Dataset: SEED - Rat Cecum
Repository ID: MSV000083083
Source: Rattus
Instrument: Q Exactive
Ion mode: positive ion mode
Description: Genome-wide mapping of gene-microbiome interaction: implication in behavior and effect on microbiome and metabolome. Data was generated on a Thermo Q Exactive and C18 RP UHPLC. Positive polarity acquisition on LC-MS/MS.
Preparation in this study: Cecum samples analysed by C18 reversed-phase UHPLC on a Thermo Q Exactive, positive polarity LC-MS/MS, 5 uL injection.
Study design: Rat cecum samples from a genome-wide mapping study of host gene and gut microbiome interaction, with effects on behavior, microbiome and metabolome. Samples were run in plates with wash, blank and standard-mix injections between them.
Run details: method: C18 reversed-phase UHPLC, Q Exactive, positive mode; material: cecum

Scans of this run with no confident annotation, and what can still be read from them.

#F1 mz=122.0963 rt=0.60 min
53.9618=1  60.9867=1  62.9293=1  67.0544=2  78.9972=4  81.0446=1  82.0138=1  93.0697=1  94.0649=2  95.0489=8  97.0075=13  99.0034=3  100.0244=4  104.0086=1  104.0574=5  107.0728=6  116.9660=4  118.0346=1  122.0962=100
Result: Tentative composition C8H12N+.

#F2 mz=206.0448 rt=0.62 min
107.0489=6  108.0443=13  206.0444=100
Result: Tentative composition C10H8NO4+. (p = 0.77).
Peak formulas, by exact mass: 107.0489 C7H7O+ (C3HNO3 lost); 108.0443 C6H6NO+ (C4H2O3 lost); 206.0444 precursor

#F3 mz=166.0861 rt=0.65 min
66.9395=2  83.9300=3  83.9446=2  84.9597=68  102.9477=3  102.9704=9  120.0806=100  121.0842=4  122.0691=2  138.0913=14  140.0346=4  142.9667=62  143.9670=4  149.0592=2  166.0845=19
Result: [M+H]+ of C9H11NO2, probably Phenylalanine, NC(Cc1ccccc1)C(=O)O.

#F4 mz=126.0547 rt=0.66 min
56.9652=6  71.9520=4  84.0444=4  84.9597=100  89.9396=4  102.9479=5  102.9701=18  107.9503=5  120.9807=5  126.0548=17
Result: The ion is C6H8NO2+. This scan alone may not settle the call. Some main peaks are unassigned, so the spectrum may be mixed.

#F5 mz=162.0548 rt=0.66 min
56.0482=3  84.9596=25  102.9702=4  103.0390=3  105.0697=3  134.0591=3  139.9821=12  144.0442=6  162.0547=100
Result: The ion is C9H8NO2+. This scan alone may not settle the call.

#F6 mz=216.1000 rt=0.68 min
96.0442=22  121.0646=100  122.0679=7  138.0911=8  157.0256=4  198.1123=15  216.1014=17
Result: Likely formula C13H13NO2 ([M+H]+, ion C13H14NO2+). (p = 0.86).
Peak formulas, by exact mass: 96.0442 C5H6NO+; 121.0646 C8H9O+ (C5H5NO lost); 216.1014 precursor

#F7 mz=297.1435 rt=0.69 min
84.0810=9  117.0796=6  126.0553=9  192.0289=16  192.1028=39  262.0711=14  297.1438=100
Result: The ion is C14H21N2O5+. This scan alone may not settle the call.

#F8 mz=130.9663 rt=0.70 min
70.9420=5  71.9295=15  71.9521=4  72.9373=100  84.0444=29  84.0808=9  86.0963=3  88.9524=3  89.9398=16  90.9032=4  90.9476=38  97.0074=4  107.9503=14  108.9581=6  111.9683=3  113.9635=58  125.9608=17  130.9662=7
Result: Reads as inorganic or metal-containing ion. (p = 0.80)
